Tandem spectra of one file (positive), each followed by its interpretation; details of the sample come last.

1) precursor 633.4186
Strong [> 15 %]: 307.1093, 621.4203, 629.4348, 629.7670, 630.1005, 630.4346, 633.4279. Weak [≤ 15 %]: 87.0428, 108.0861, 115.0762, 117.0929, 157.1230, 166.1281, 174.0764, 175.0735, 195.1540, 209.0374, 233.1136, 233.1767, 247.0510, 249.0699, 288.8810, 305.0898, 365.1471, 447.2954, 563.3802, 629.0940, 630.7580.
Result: Low-mass fragments fit 117.0929 C6H13O2+, 87.0428 C4H7O2+. Eluted at 10.7 min.

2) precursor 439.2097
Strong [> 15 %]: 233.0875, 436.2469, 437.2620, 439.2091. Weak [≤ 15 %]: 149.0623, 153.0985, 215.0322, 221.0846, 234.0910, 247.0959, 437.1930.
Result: Best ion formula, uncertain: C24H32NaO6+. This ion alone may not settle the call. Some main peaks are unassigned, so the spectrum may be mixed. Eluted at 4.4 min.

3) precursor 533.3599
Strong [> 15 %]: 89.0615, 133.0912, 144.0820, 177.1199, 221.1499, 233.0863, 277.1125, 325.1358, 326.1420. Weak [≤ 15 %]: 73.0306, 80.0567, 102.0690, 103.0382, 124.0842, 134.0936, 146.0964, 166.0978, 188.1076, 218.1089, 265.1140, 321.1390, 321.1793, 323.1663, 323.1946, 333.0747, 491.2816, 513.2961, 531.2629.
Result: Low-mass fragments fit 103.0382 C4H7O3+, 89.0615 C4H9O2+. Possible markers: 89.0615 (polyethylene glycol unit). Eluted at 4.0 min.

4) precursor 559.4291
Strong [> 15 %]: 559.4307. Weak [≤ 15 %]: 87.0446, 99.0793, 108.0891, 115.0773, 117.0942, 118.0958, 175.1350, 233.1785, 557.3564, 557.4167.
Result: Low-mass fragments fit 115.0773 C6H11O2+, 87.0446 C4H7O2+. Eluted at 8.2 min.

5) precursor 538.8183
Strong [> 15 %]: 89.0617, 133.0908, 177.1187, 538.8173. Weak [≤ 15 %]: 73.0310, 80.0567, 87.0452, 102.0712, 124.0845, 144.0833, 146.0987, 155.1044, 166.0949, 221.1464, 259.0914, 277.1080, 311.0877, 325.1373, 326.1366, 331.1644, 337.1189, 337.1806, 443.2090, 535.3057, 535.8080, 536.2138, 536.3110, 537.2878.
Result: Low-mass fragments fit 89.0617 C4H9O2+, 87.0452 C4H7O2+. Possible markers: 89.0617 (polyethylene glycol unit). Eluted at 4.0 min.

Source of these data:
Sample origin: Homo sapiens
Mass spectrometer: maXis
Preparation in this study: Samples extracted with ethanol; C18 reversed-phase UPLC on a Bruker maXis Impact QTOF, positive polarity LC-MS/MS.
This injection: method: C18 RP-UPLC maXis Impact positive mode; material: skin swab; clinical group: healthy late preterm infant
